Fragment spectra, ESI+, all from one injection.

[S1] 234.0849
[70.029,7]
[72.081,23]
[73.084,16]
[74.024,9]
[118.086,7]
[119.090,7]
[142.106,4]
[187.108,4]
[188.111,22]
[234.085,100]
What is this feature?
Composition C9H13N3NaO3+; not identified further. This ion alone may not settle the call. tR 2.8 min.

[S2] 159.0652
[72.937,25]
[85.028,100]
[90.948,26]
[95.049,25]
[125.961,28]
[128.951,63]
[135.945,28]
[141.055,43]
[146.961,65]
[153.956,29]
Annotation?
Likely inorganic or metal-containing ion. A better scan would help confirm this. tR 3.0 min.

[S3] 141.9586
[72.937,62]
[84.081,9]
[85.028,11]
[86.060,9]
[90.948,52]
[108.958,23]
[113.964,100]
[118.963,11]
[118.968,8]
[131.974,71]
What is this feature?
Likely inorganic or metal-containing ion. tR 2.8 min.

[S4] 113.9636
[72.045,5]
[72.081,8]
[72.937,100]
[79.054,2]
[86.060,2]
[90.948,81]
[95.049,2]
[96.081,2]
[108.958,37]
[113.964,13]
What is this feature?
Probably not a sample metabolite as such: iron adduct ion, FeC2H4NO+. tR 2.9 min.

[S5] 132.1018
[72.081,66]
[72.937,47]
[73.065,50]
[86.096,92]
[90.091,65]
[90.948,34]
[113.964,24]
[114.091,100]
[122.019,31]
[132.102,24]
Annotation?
Losses from the precursor: H2O to 114.091, C2H2O to 90.091, CH2O2 to 86.096, C2H4O2 to 72.081. Main product ions: 114.091 C6H12NO+, 90.091 C4H12NO+, 86.096 C5H12N+, 72.081 C4H10N+. C6H14NO2+; most likely C6H13NO2 as [M+H]+. No structure assigned. tR 2.9 min.

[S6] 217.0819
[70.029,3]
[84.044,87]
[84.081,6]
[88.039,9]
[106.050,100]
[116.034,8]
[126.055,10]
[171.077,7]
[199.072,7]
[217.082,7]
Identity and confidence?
Assigned ions: 106.050 C3H8NO3+, 84.044 C4H6NO+. [M+H]+ of C8H12N2O5; a weak lead is O=C1CCC(C(=O)NC(CO)C(=O)O)N1 or something close to it. Likely class: Carboxylic acids and derivatives. tR 2.8 min.
Structure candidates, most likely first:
- O=C1CCC(C(=O)NC(CO)C(=O)O)N1 as [M+H]+ 0.54
- H-glu-ser-oh, NC(CCC(=O)O)C(=O)NC(CO)C(=O)O as [M+H-H2O]+ 0.09
- something else 0.37

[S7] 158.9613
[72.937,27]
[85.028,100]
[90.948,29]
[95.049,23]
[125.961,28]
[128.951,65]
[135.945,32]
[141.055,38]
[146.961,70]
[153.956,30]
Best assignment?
Likely inorganic or metal-containing ion. tR 2.9 min.

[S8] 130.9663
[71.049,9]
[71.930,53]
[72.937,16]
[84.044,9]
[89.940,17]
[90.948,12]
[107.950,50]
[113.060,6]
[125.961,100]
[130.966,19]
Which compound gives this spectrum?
Likely inorganic or metal-containing ion. tR 2.9 min.

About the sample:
Organism: Ampelomyces
Mass spectrometer: Q Exactive
Sample: extract: methanol-water (1:1); material: fungal Filtrate; method: Scherzo column, positive ESI, Q Exactive
Study: Tomato Endophyte Positive Mode
Keywords: Tomato, Endophyte
Accession: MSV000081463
